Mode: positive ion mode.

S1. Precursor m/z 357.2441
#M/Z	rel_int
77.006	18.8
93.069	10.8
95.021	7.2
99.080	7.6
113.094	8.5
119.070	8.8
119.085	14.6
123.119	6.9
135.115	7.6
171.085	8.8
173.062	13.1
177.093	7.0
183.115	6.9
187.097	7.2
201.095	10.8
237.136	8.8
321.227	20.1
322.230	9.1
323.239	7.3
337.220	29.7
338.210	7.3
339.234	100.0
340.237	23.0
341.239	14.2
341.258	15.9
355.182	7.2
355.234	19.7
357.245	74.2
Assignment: Mass differences fit H2O to 339.234. Low-mass fragments fit 119.085 C9H11+, 119.070 C5H11O3+. Retention time: 4.5 min.

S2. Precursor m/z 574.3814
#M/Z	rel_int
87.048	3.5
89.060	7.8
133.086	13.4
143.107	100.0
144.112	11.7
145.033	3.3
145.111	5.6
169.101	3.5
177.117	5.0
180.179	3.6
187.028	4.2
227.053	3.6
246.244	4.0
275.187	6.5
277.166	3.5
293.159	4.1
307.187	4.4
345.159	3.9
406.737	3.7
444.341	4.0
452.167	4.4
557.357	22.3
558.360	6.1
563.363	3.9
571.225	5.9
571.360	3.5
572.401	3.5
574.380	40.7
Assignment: C26H56NO12+; most likely C26H52O12 as [M+NH4]+. No structure assigned. This scan alone may not settle the call. (p = 0.90). Retention time: 4.4 min.
Ranked candidates for C26H52O12 [M+NH4]+: 34% CCCCCC(=O)OCCOCCOCCOCCOCCOCCOCCOCCOCCOCCO; 6% CCC(C)(C)C(=O)OCCOCCOCCOCCOCCOCCOCCOCCOCCOCCO; 60% something else

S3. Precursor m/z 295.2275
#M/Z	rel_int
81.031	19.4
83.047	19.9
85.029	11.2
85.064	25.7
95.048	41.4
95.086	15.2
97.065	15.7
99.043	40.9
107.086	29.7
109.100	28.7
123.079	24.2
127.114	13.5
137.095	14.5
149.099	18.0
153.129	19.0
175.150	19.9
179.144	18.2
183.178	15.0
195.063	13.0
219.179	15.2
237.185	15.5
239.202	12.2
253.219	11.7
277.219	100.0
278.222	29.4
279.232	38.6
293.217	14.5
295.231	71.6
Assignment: Low-mass fragments fit 107.086 C8H11+, 97.065 C6H9O+, 95.086 C7H11+, 85.029 C4H5O2+. Retention time: 4.5 min.

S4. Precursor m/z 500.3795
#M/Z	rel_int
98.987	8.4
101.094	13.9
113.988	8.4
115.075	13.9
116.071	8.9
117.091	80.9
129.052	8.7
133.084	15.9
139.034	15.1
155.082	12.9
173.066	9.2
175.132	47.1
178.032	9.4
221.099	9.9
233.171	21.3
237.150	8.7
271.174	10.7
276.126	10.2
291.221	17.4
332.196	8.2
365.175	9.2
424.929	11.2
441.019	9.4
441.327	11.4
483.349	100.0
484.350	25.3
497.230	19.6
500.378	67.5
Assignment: Tentatively PPG (8), CC(O)COC(C)COC(C)COC(C)COC(C)COC(C)COC(C)COC(C)CO (C24H50O9, [M+NH4]+). (p = 0.52). Retention time: 4.4 min.
Ranked candidates for C24H50O9 [M+NH4]+: 52% PPG (8), CC(O)COC(C)COC(C)COC(C)COC(C)COC(C)COC(C)COC(C)CO; 48% something else

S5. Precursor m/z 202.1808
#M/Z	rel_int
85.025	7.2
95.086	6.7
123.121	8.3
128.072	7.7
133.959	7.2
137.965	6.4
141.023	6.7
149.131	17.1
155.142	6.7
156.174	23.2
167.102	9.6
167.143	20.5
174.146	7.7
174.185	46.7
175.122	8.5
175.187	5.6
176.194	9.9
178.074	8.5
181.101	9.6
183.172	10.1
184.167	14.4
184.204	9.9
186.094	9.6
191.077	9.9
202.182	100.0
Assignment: Mass differences fit CO to 174.185, H2O + NH3 to 167.143, CH2O2 to 156.174. Low-mass fragments fit 174.185 C10H24NO+, 156.174 C10H22N+. Tentative formulas, best first: C11H24NO2+ (24% of fragment height). Retention time: 4.4 min.

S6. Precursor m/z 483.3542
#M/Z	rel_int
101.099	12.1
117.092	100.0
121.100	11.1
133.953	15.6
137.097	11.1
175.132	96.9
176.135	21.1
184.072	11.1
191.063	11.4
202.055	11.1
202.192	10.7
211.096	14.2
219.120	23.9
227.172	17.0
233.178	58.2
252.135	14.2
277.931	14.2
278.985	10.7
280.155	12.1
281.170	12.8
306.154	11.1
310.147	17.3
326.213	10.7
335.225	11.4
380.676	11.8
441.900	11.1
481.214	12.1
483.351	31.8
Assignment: Main product ions: 211.096 C11H15O4+, 175.132 C9H19O3+, 121.100 C9H13+. Ion formula probably C24H51O9+. Retention time: 4.5 min.

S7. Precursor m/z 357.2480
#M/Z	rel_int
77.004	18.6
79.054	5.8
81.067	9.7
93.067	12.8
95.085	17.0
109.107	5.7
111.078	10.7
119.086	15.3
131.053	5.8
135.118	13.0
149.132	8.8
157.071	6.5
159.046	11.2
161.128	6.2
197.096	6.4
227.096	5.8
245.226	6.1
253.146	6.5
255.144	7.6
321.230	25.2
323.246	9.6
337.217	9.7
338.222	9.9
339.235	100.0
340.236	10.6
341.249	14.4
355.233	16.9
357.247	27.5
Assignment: Low-mass fragments fit 149.132 C11H17+, 135.118 C10H15+, 119.086 C9H11+, 95.085 C7H11+, 79.054 C6H7+. Retention time: 4.5 min.

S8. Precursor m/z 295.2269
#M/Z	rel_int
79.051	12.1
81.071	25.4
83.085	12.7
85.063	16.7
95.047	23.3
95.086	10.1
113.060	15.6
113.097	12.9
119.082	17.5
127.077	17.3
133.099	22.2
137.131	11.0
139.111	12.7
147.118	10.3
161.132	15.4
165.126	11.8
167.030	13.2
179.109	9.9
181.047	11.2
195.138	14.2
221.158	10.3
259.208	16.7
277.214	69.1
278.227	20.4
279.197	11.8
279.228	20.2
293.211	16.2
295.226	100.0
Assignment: The ion is C18H31O3+. This scan alone may not settle the call. Retention time: 4.5 min.

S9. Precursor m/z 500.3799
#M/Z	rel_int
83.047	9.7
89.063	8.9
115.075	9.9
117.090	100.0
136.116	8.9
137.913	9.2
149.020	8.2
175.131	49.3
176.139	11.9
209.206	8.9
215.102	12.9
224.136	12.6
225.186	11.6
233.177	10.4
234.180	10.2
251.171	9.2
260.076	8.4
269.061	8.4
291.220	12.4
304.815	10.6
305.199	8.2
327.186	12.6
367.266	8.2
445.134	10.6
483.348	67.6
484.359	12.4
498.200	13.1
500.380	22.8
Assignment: Ion formula probably C24H54NO9+. This scan alone may not settle the call. Retention time: 4.5 min.

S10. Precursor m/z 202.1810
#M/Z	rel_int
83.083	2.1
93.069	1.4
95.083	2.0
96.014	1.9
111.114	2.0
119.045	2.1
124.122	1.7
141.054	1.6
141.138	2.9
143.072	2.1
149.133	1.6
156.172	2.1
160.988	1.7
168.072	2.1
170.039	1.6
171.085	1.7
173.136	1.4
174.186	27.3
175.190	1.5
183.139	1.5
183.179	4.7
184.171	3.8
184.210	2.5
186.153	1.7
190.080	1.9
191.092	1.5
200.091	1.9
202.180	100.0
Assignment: Mass differences fit CO to 174.186. Fragments: 149.133 C11H17+, 93.069 C7H9+. Ion formula probably C11H24NO2+. Retention time: 4.4 min.

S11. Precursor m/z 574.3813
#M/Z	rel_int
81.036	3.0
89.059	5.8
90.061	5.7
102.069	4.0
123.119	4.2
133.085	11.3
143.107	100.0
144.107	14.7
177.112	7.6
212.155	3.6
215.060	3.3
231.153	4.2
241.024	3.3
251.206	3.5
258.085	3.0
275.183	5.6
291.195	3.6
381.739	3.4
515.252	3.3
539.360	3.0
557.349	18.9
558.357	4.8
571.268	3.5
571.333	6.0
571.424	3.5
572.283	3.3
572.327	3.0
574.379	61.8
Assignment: Fragments: 557.349 C26H53O12+, 177.112 C8H17O4+, 143.107 C8H15O2+, 133.085 C6H13O3+, 89.059 C4H9O2+. Tentatively CCCCCC(=O)OCCOCCOCCOCCOCCOCCOCCOCCOCCOCCO (C26H52O12, [M+NH4]+). Likely class: Fatty Acyls. (p = 0.66). Retention time: 4.4 min.
Ranked candidates for C26H52O12 [M+NH4]+: 66% CCCCCC(=O)OCCOCCOCCOCCOCCOCCOCCOCCOCCOCCO; 4% CCC(C)(C)C(=O)OCCOCCOCCOCCOCCOCCOCCOCCOCCOCCO; 30% something else

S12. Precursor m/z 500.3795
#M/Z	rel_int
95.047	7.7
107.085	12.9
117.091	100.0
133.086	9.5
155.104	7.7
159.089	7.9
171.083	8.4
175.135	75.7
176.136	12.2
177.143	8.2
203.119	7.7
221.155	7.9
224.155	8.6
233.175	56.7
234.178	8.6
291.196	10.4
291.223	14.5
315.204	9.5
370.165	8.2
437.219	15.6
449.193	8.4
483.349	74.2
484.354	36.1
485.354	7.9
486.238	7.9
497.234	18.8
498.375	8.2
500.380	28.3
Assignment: Ion formula probably C24H54NO9+. (p = 0.68). Retention time: 4.5 min.

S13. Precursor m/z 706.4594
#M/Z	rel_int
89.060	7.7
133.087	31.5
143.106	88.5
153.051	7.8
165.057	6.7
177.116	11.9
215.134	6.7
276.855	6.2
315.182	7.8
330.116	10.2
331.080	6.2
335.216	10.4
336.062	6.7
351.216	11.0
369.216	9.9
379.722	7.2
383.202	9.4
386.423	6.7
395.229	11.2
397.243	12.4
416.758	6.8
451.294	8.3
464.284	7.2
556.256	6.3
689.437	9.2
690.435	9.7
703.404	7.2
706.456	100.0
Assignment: Ion formula probably C32H68NO15+. This scan alone may not settle the call. (p = 0.80). Retention time: 4.5 min.

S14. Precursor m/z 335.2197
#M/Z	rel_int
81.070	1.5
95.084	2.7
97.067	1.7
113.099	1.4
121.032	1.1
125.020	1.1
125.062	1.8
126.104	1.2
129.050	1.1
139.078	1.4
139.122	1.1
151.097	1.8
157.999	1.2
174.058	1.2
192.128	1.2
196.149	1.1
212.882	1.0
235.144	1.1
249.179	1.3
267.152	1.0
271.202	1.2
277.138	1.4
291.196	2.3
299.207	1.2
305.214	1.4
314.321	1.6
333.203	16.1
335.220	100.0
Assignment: Ion formula probably C18H32NaO4+. Retention time: 4.5 min.

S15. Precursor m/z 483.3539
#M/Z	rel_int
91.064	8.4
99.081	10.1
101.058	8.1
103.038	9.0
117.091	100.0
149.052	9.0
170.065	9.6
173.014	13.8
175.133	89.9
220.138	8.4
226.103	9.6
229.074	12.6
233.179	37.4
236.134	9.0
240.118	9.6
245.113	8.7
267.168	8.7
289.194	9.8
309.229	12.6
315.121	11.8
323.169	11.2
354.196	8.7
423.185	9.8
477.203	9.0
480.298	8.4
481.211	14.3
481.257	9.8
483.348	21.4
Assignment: Fragment formulas: 309.229 C15H33O6+, 175.133 C9H19O3+, 117.091 C6H13O2+, 99.081 C6H11O+. [M+H]+ of C24H50O9, probably PPG (8), CC(O)COC(C)COC(C)COC(C)COC(C)COC(C)COC(C)COC(C)CO. Likely class: Organooxygen compounds. (p = 0.83). Retention time: 4.4 min.
Ranked candidates for C24H50O9 [M+H]+: 83% PPG (8), CC(O)COC(C)COC(C)COC(C)COC(C)COC(C)COC(C)COC(C)CO; 4% CC(O)COC(C)COC(C)COC(C)COCC(C)OCC(C)OCC(C)OCC(C)O; 13% something else

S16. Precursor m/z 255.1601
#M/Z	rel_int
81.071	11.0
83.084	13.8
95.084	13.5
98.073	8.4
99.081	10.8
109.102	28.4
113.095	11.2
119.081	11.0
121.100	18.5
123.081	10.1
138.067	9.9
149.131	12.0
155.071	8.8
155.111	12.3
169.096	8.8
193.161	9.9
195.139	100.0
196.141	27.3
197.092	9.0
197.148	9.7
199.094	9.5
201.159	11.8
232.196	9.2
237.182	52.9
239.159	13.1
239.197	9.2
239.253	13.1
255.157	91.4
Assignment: Mass differences fit C2H4O2 to 195.139, C6H10O4 to 109.102. Ion formula probably C14H23O4+. This scan alone may not settle the call. Retention time: 4.5 min.

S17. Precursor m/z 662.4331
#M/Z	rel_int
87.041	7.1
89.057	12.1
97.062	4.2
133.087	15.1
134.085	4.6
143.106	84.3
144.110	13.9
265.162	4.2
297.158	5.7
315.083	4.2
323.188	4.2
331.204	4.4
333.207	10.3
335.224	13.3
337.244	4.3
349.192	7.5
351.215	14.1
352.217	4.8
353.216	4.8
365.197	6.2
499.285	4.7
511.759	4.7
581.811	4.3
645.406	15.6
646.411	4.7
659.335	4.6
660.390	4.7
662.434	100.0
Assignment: Mass differences fit NH3 to 645.406. Peaks explained: 645.406 C30H61O14+, 351.215 C20H31O5+, 143.106 C8H15O2+. Ion formula probably C30H64NO14+. (p = 0.88). Retention time: 4.5 min.

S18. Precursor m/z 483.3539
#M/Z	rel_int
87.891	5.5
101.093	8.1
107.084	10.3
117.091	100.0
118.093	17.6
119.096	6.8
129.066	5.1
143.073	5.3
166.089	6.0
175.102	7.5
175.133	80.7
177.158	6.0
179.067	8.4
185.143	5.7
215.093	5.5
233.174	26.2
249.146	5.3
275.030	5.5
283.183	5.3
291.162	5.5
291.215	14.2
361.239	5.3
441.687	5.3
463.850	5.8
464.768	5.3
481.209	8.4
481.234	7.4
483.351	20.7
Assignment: Peaks explained: 175.133 C9H19O3+, 117.091 C6H13O2+. [M+H]+ of C24H50O9, probably PPG (8), CC(O)COC(C)COC(C)COC(C)COC(C)COC(C)COC(C)COC(C)CO. Likely class: Organooxygen compounds. (p = 0.83). Retention time: 4.4 min.
Ranked candidates for C24H50O9 [M+H]+: 83% PPG (8), CC(O)COC(C)COC(C)COC(C)COC(C)COC(C)COC(C)COC(C)CO; 3% CC(O)COC(C)COC(C)COC(C)COCC(C)OCC(C)OCC(C)OCC(C)O; 14% something else

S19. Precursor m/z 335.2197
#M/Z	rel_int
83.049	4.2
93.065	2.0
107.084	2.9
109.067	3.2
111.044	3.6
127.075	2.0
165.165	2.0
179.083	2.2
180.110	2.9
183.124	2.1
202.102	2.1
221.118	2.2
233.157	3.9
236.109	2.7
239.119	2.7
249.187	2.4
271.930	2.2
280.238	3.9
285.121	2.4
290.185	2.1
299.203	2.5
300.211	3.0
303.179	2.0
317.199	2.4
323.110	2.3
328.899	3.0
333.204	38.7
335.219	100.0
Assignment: Ion formula probably C18H32NaO4+. This scan alone may not settle the call. Retention time: 4.5 min.

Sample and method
Species: Homo sapiens
MS platform: maXis
Study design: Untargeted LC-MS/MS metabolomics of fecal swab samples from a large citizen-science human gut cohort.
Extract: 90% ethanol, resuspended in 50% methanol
Clinical group: healthy
Material: feces
Title: AmericanGut3K dataset
MassIVE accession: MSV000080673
